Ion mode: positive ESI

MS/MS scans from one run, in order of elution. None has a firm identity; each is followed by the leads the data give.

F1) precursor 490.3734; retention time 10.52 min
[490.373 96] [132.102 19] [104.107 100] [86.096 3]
[M+H]+ of C26H51NO7; probably LDGCC 16:0, CCCCCCCCCCCCCCCC(=O)OCC(O)COC(OCC[N+](C)(C)C)C(=O)[O-] or a near isomer. Confidence 0.84.
Peaks: m/z 490.373 precursor | m/z 132.102 C6H14NO2+ | m/z 104.107 C5H14NO+
Candidates for C26H51NO7 [M+H]+, with the chance of each: LDGCC 16:0, CCCCCCCCCCCCCCCC(=O)OCC(O)COC(OCC[N+](C)(C)C)C(=O)[O-], p=84% | none of these, p=16%

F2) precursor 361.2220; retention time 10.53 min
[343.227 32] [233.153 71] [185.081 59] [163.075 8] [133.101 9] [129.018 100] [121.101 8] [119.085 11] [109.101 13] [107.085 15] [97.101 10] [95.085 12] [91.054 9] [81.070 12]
Best ion formula, uncertain: C18H33O7+. Confidence 0.65.
Peaks: m/z 233.153 C15H21O2+ | m/z 185.081 C9H13O4+ | m/z 163.075 C10H11O2+ | m/z 133.101 C10H13+ | m/z 129.018 C5H5O4+ | m/z 121.101 C9H13+ | m/z 119.085 C9H11+ | m/z 109.101 C8H13+ | m/z 107.085 C8H11+ | m/z 97.101 C7H13+ | m/z 95.085 C7H11+ | m/z 91.054 C7H7+ | m/z 81.070 C6H9+

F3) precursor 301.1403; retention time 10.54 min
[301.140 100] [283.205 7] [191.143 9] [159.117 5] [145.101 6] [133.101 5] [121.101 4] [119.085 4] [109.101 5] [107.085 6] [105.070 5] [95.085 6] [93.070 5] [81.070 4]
Ion C16H22NaO4+, likely [M+Na]+ of C16H22O4; structure open. Confidence 0.87.
Peaks: m/z 301.140 precursor | m/z 191.143 C13H19O+ | m/z 159.117 C12H15+ | m/z 145.101 C11H13+ | m/z 133.101 C10H13+ | m/z 121.101 C9H13+ | m/z 119.085 C9H11+ | m/z 109.101 C8H13+ | m/z 107.085 C8H11+ | m/z 105.070 C8H9+ | m/z 95.085 C7H11+ | m/z 93.070 C7H9+ | m/z 81.070 C6H9+

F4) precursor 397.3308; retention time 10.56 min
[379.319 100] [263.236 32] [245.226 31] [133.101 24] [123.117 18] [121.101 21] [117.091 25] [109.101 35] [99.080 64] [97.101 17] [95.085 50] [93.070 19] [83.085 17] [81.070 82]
Likely the lipid MG 21:2 (C24H44O4, [M+H]+). Confidence 0.84.
Peaks: m/z 379.319 C24H43O3+ (loss of H2O) | m/z 263.236 C18H31O+ | m/z 133.101 C10H13+ | m/z 123.117 C9H15+ | m/z 121.101 C9H13+ | m/z 117.091 C6H13O2+ | m/z 109.101 C8H13+ | m/z 99.080 C6H11O+ | m/z 97.101 C7H13+ | m/z 95.085 C7H11+ | m/z 93.070 C7H9+ | m/z 83.085 C6H11+ | m/z 81.070 C6H9+

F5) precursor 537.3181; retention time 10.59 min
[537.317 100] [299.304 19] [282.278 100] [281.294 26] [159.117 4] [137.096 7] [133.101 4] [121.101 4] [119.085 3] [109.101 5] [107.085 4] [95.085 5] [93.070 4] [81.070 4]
Best ion formula, uncertain: C31H46NaO6+. This ion alone may not settle the call. Some main peaks are unassigned, so the spectrum may be mixed.

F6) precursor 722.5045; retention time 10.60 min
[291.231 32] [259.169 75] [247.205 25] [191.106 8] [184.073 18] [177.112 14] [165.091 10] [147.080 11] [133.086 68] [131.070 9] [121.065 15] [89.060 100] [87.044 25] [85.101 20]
Tentatively CCCCCCCCCc1ccc(OCCOCCOCCOCCOCCOCCOCCOCCOCCOCCOCCO)cc1 or a related isomer (C37H68O12, [M+NH4]+). Likely class: Phenol ethers. Confidence 0.52.
Peaks: m/z 291.231 C19H31O2+ | m/z 259.169 C17H23O2+ | m/z 247.205 C17H27O+ | m/z 191.106 C12H15O2+ | m/z 184.073 C9H12O4+• | m/z 177.112 C8H17O4+ | m/z 165.091 C10H13O2+ | m/z 147.080 C10H11O+ | m/z 133.086 C6H13O3+ | m/z 131.070 C6H11O3+ | m/z 121.065 C8H9O+ | m/z 89.060 C4H9O2+ | m/z 87.044 C4H7O2+ | m/z 85.101 C6H13+
Candidates for C37H68O12 [M+NH4]+, with the chance of each: CCCCCCCCCc1ccc(OCCOCCOCCOCCOCCOCCOCCOCCOCCOCCOCCO)cc1, p=34% | CCCCCCC(C)(C)c1ccc(OCCOCCOCCOCCOCCOCCOCCOCCOCCOCCOCCO)cc1, p=9% | CCC(C)CCC(CC)c1ccc(OCCOCCOCCOCCOCCOCCOCCOCCOCCOCCOCCO)cc1, p=4% | none of these, p=53%

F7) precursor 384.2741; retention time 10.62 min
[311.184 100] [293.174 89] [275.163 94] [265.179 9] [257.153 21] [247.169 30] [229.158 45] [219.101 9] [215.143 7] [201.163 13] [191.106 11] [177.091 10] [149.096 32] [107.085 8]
Ion C21H38NO5+, likely [M+NH4]+ of C21H34O5; structure open. Some main peaks are unassigned, so the spectrum may be mixed.

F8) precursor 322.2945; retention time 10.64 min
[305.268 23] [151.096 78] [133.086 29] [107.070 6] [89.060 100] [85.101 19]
Tentatively 2-[2-(2-undecoxyethoxy)ethoxy]ethanol, CCCCCCCCCCCOCCOCCOCCO or a related isomer (C17H36O4, [M+NH4]+). Likely class: Organooxygen compounds. Confidence 0.69.
Peaks: m/z 305.268 C17H37O4+ (loss of NH3) | m/z 151.096 C6H15O4+ | m/z 107.070 C4H11O3+ | m/z 85.101 C6H13+
Candidates for C17H36O4 [M+NH4]+, with the chance of each: 2-[2-(2-undecoxyethoxy)ethoxy]ethanol, CCCCCCCCCCCOCCOCCOCCO, p=69% | 2-[2-[2-(9-methyldecoxy)ethoxy]ethoxy]ethanol, CC(C)CCCCCCCCOCCOCCOCCO, p=7% | none of these, p=24%

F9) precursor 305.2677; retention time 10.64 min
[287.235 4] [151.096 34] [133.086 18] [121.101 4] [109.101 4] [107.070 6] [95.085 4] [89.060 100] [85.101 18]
Tentatively 2-[2-(2-undecoxyethoxy)ethoxy]ethanol, CCCCCCCCCCCOCCOCCOCCO or a related isomer (C17H36O4, [M+H]+). Likely class: Organooxygen compounds. Confidence 0.70.
Peaks: m/z 151.096 C6H15O4+ | m/z 121.101 C9H13+ | m/z 107.070 C4H11O3+ | m/z 85.101 C6H13+
Candidates for C17H36O4 [M+H]+, with the chance of each: 2-[2-(2-undecoxyethoxy)ethoxy]ethanol, CCCCCCCCCCCOCCOCCOCCO, p=70% | 2-[2-[2-(8-methyldecoxy)ethoxy]ethoxy]ethanol, CCC(C)CCCCCCCOCCOCCOCCO, p=3% | none of these, p=27%

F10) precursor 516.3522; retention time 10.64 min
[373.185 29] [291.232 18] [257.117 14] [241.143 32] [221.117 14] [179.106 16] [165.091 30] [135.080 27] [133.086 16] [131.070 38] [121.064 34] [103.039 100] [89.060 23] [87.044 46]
Tentatively CCCCCCCCCc1ccc(OCCOCCOCCOCCOCCOCC(=O)O)cc1 or a related isomer (C27H46O8, [M+NH4]+). Confidence 0.52.
Peaks: m/z 373.185 C18H29O8+ | m/z 291.232 C19H31O2+ | m/z 257.117 C16H17O3+ | m/z 241.143 C13H21O4+ | m/z 221.117 C13H17O3+ | m/z 179.106 C11H15O2+ | m/z 165.091 C10H13O2+ | m/z 135.080 C9H11O+ | m/z 131.070 C6H11O3+ | m/z 121.064 C8H9O+ | m/z 103.039 C4H7O3+ | m/z 87.044 C4H7O2+
Candidates for C27H46O8 [M+NH4]+, with the chance of each: CCCCCCCCCc1ccc(OCCOCCOCCOCCOCCOCC(=O)O)cc1, p=42% | CCC(C)CCC(CC)c1ccc(OCCOCCOCCOCCOCCOCC(=O)O)cc1, p=8% | none of these, p=50%

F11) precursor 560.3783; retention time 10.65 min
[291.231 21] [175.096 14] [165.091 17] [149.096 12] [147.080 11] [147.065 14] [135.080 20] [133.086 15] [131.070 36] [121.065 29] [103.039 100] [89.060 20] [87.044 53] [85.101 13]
Tentatively CCCCCCCCCc1ccc(OCCOCCOCCOCCOCCOCCOCC(=O)O)cc1 or a related isomer (C29H50O9, [M+NH4]+). A better scan would help confirm this. Confidence 0.52.
Peaks: m/z 291.231 C19H31O2+ | m/z 175.096 C8H15O4+ | m/z 165.091 C10H13O2+ | m/z 149.096 C10H13O+ | m/z 147.080 C10H11O+ | m/z 147.065 C6H11O4+ | m/z 135.080 C9H11O+ | m/z 133.086 C6H13O3+ | m/z 131.070 C6H11O3+ | m/z 121.065 C8H9O+ | m/z 103.039 C4H7O3+ | m/z 89.060 C4H9O2+ | m/z 87.044 C4H7O2+ | m/z 85.101 C6H13+
Candidates for C29H50O9 [M+NH4]+, with the chance of each: CCCCCCCCCc1ccc(OCCOCCOCCOCCOCCOCCOCC(=O)O)cc1, p=32% | CCC(C)CCC(CC)c1ccc(OCCOCCOCCOCCOCCOCCOCC(=O)O)cc1, p=7% | none of these, p=61%

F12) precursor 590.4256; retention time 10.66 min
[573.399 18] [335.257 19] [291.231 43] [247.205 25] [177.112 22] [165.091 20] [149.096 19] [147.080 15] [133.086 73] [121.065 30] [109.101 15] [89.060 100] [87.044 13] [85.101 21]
Tentatively CCCCCCCCCc1ccc(OCCOCCOCCOCCOCCOCCOCCOCCO)cc1 or a related isomer (C31H56O9, [M+NH4]+). Likely class: Phenol ethers. Confidence 0.52.
Peaks: m/z 573.399 C31H57O9+ (loss of NH3) | m/z 291.231 C19H31O2+ | m/z 247.205 C17H27O+ | m/z 165.091 C10H13O2+ | m/z 149.096 C10H13O+ | m/z 147.080 C10H11O+ | m/z 121.065 C8H9O+ | m/z 109.101 C8H13+ | m/z 87.044 C4H7O2+ | m/z 85.101 C6H13+
Candidates for C31H56O9 [M+NH4]+, with the chance of each: CCCCCCCCCc1ccc(OCCOCCOCCOCCOCCOCCOCCOCCO)cc1, p=30% | CCCCCCC(C)(C)c1ccc(OCCOCCOCCOCCOCCOCCOCCOCCO)cc1, p=20% | none of these, p=50%

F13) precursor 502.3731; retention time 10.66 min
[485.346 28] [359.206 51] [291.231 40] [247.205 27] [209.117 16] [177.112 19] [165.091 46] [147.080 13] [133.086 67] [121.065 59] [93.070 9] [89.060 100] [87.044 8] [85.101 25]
Tentatively CCCCCCCCCc1ccc(OCCOCCOCCOCCOCCOCCO)cc1 or a related isomer (C27H48O7, [M+NH4]+). Likely class: Benzene and substituted derivatives. Confidence 0.51.
Peaks: m/z 485.346 C27H49O7+ (loss of NH3) | m/z 359.206 C18H31O7+ | m/z 247.205 C17H27O+ | m/z 209.117 C12H17O3+ | m/z 165.091 C10H13O2+ | m/z 147.080 C10H11O+ | m/z 121.065 C8H9O+ | m/z 93.070 C7H9+ | m/z 87.044 C4H7O2+ | m/z 85.101 C6H13+
Candidates for C27H48O7 [M+NH4]+, with the chance of each: CCCCCCC(C)(C)c1ccc(OCCOCCOCCOCCOCCOCCO)cc1, p=21% | CCCCCCCCCc1ccc(OCCOCCOCCOCCOCCOCCO)cc1, p=14% | none of these, p=65%

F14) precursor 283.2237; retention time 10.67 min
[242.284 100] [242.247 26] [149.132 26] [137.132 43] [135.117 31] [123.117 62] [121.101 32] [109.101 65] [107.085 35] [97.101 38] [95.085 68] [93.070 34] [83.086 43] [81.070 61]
Ion C15H32NaO3+, likely [M+Na]+ of C15H32O3; structure open. This ion alone may not settle the call. Confidence 0.85.
Peaks: m/z 149.132 C11H17+ | m/z 137.132 C10H17+ | m/z 135.117 C10H15+ | m/z 123.117 C9H15+ | m/z 121.101 C9H13+ | m/z 109.101 C8H13+ | m/z 107.085 C8H11+ | m/z 97.101 C7H13+ | m/z 95.085 C7H11+ | m/z 93.070 C7H9+ | m/z 83.086 C6H11+ | m/z 81.070 C6H9+

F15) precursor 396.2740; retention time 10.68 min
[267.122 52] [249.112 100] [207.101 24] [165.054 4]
Best ion formula, uncertain: C22H38NO5+. Some main peaks are unassigned, so the spectrum may be mixed.

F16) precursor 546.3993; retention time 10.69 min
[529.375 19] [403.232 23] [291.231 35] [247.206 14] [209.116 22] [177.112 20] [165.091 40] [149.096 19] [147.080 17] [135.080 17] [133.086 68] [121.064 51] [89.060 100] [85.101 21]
Tentatively CCCCCCCCCc1ccc(OCCOCCOCCOCCOCCOCCOCCO)cc1 or a related isomer (C29H52O8, [M+NH4]+). Confidence 0.52.
Peaks: m/z 529.375 C29H53O8+ (loss of NH3) | m/z 403.232 C20H35O8+ | m/z 291.231 C19H31O2+ | m/z 247.206 C17H27O+ | m/z 209.116 C12H17O3+ | m/z 165.091 C10H13O2+ | m/z 149.096 C10H13O+ | m/z 147.080 C10H11O+ | m/z 135.080 C9H11O+ | m/z 121.064 C8H9O+ | m/z 85.101 C6H13+
Candidates for C29H52O8 [M+NH4]+, with the chance of each: CCCCCCCCCc1ccc(OCCOCCOCCOCCOCCOCCOCCO)cc1, p=23% | CCCCCCC(C)(C)c1ccc(OCCOCCOCCOCCOCCOCCOCCO)cc1, p=11% | CCCCCCCCCc1ccccc1OCCOCCOCCOCCOCCOCCOCCO, p=5% | CCC(C)CCC(CC)c1ccc(OCCOCCOCCOCCOCCOCCOCCO)cc1, p=4% | none of these, p=57%

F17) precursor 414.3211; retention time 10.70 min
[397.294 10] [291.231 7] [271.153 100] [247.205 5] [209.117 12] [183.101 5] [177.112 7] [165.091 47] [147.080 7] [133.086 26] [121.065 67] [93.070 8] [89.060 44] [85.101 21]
Ion C23H44NO5+, likely [M+NH4]+ of C23H40O5; structure open. Confidence 1.00.
Peaks: m/z 397.294 C23H41O5+ (loss of NH3) | m/z 271.153 C14H23O5+ | m/z 209.117 C12H17O3+ | m/z 183.101 C10H15O3+ | m/z 165.091 C10H13O2+ | m/z 147.080 C10H11O+ | m/z 121.065 C8H9O+ | m/z 93.070 C7H9+ | m/z 85.101 C6H13+
Candidates for C23H40O5 [M+NH4]+, with the chance of each: CCCCCCC(C)(C)c1ccc(OCCOCCOCCOCCO)cc1, p=30% | none of these, p=70%

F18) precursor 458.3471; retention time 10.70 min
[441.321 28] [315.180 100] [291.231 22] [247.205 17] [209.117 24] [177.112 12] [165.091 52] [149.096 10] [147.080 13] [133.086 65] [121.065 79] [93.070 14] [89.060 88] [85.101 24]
Tentatively CCCCCCCCCc1ccc(OCCOCCOCCOCCOCCO)cc1 or a related isomer (C25H44O6, [M+NH4]+). Likely class: Benzene and substituted derivatives. Confidence 0.51.
Peaks: m/z 441.321 C25H45O6+ (loss of NH3) | m/z 315.180 C16H27O6+ | m/z 247.205 C17H27O+ | m/z 209.117 C12H17O3+ | m/z 165.091 C10H13O2+ | m/z 149.096 C10H13O+ | m/z 147.080 C10H11O+ | m/z 121.065 C8H9O+ | m/z 93.070 C7H9+ | m/z 85.101 C6H13+
Candidates for C25H44O6 [M+NH4]+, with the chance of each: CCCCCCC(C)(C)c1ccc(OCCOCCOCCOCCOCCO)cc1, p=28% | CCCCCCCCCc1ccc(OCCOCCOCCOCCOCCO)cc1, p=14% | none of these, p=58%

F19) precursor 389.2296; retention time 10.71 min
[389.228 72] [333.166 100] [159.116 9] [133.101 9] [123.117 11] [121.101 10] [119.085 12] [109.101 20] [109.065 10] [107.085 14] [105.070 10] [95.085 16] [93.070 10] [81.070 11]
Ion C21H34NaO5+, likely [M+Na]+ of C21H34O5; structure open. Confidence 0.79.
Peaks: m/z 389.228 precursor | m/z 333.166 C17H26NaO5+ (loss of C4H8) | m/z 159.116 C12H15+ | m/z 133.101 C10H13+ | m/z 123.117 C9H15+ | m/z 121.101 C9H13+ | m/z 119.085 C9H11+ | m/z 109.101 C8H13+ | m/z 109.065 C7H9O+ | m/z 107.085 C8H11+ | m/z 105.070 C8H9+ | m/z 95.085 C7H11+ | m/z 93.070 C7H9+ | m/z 81.070 C6H9+

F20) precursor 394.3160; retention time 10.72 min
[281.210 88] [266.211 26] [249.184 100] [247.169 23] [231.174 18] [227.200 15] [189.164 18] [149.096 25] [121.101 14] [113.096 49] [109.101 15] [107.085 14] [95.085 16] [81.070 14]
Ion C20H44NO6+, likely [M+NH4]+ of C20H40O6; structure open. A better scan would help confirm this. Confidence 0.77.
Peaks: m/z 281.210 C17H29O3+ | m/z 189.164 C14H21+ | m/z 149.096 C10H13O+ | m/z 121.101 C9H13+ | m/z 113.096 C7H13O+ | m/z 109.101 C8H13+ | m/z 107.085 C8H11+ | m/z 95.085 C7H11+ | m/z 81.070 C6H9+
Candidates for C20H40O6 [M+NH4]+, with the chance of each: 2-[2-[2-(2-hydroxyethoxy)ethoxy]ethoxy]ethyl dodecanoate, CCCCCCCCCCCC(=O)OCCOCCOCCOCCO, p=19% | none of these, p=81%

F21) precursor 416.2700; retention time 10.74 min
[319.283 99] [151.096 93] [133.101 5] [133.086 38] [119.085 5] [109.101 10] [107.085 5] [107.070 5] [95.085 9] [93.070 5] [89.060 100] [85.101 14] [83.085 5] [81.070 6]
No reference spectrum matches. No formula scored well. Fragments with one fitting formula: 151.096 C6H15O4+, 133.101 C10H13+, 133.086 C6H13O3+, 109.101 C8H13+, 107.085 C8H11+, 95.085 C7H11+, 93.070 C7H9+, 89.060 C4H9O2+, 85.101 C6H13+, 81.070 C6H9+. Often a marker: 133.086 (polyethylene glycol unit), 89.060 (polyethylene glycol unit); isomers are possible.

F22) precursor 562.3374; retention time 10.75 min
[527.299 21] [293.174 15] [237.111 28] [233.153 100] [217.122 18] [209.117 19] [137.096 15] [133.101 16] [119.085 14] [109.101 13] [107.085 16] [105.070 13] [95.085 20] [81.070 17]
Ion C31H48NO8+, likely [M+NH4]+ of C31H44O8; structure open. Confidence 0.89.
Peaks: m/z 527.299 C31H43O7+ (loss of H2O + NH3) | m/z 293.174 C17H25O4+ | m/z 237.111 C13H17O4+ | m/z 233.153 C15H21O2+ | m/z 217.122 C14H17O2+ | m/z 209.117 C12H17O3+ | m/z 137.096 C9H13O+ | m/z 133.101 C10H13+ | m/z 119.085 C9H11+ | m/z 109.101 C8H13+ | m/z 107.085 C8H11+ | m/z 105.070 C8H9+ | m/z 95.085 C7H11+ | m/z 81.070 C6H9+

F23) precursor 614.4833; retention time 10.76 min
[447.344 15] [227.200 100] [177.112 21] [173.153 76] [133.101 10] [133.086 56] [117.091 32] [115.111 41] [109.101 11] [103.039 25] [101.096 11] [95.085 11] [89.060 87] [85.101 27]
Ion C31H68NO10+, likely [M+NH4]+ of C31H64O10; structure open. Likely class: Organooxygen compounds. Confidence 0.74.
Peaks: m/z 227.200 C14H27O2+ | m/z 177.112 C8H17O4+ | m/z 173.153 C10H21O2+ | m/z 133.101 C10H13+ | m/z 133.086 C6H13O3+ | m/z 117.091 C6H13O2+ | m/z 115.111 C7H15O+ | m/z 109.101 C8H13+ | m/z 103.039 C4H7O3+ | m/z 101.096 C6H13O+ | m/z 95.085 C7H11+ | m/z 89.060 C4H9O2+ | m/z 85.101 C6H13+
Candidates for C31H64O10 [M+NH4]+, with the chance of each: CCCCCCCCCCCCCOCCOCCOCCOCCOCCOCCOCCOCCOCCO, p=18% | CCCCCCCOCCOCCOCCOCCOCCOCCOCCOCCOCCOCCCCCC, p=4% | none of these, p=78%

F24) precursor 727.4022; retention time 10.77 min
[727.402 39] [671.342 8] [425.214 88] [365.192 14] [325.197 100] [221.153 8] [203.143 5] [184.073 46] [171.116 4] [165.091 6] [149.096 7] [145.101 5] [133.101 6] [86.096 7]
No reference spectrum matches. Tentative formulas, best first: C39H60NaO11+, score 0.13. Fragments with one fitting formula: 149.096 C10H13O+, 133.101 C10H13+, 86.096 C5H12N+.

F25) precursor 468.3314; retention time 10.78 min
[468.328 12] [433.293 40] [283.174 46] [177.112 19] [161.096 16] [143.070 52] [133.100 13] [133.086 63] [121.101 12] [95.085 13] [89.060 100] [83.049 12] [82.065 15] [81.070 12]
Ion C26H46NO6+, likely [M+NH4]+ of C26H42O6; structure open. Confidence 0.87.
Peaks: m/z 468.328 precursor | m/z 433.293 C26H41O5+ (loss of H2O + NH3) | m/z 161.096 C11H13O+ | m/z 143.070 C7H11O3+ | m/z 133.100 C10H13+ | m/z 121.101 C9H13+ | m/z 95.085 C7H11+ | m/z 83.049 C5H7O+ | m/z 81.070 C6H9+

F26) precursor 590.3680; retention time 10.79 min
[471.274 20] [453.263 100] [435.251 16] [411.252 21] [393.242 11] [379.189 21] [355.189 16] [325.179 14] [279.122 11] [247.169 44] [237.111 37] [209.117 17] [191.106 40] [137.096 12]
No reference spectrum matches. No formula scored well. Fragments with one fitting formula: 137.096 C9H13O+.

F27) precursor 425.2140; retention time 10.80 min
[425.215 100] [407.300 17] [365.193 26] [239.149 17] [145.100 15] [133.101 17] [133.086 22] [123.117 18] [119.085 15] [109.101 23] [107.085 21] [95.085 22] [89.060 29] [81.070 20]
Best ion formula, uncertain: C20H34NaO8+. A better scan would help confirm this. Confidence 0.80.
Peaks: m/z 425.215 precursor | m/z 365.193 C18H30NaO6+ (loss of C2H4O2) | m/z 239.149 C10H23O6+ | m/z 145.100 C11H13+ | m/z 133.101 C10H13+ | m/z 133.086 C6H13O3+ | m/z 123.117 C9H15+ | m/z 119.085 C9H11+ | m/z 109.101 C8H13+ | m/z 107.085 C8H11+ | m/z 95.085 C7H11+ | m/z 89.060 C4H9O2+ | m/z 81.070 C6H9+

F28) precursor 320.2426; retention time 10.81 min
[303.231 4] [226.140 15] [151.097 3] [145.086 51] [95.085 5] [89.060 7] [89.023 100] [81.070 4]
Best ion formula, uncertain: C16H34NO5+. Confidence 0.66.
Peaks: m/z 145.086 C7H13O3+ | m/z 95.085 C7H11+ | m/z 89.060 C4H9O2+ | m/z 89.023 C3H5O3+

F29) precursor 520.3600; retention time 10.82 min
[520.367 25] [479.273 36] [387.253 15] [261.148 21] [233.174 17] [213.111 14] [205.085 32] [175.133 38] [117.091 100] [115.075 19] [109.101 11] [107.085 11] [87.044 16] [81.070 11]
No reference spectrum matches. No formula scored well. Fragments with one fitting formula: 117.091 C6H13O2+, 115.075 C6H11O2+, 109.101 C8H13+, 107.085 C8H11+, 87.044 C4H7O2+, 81.070 C6H9+.
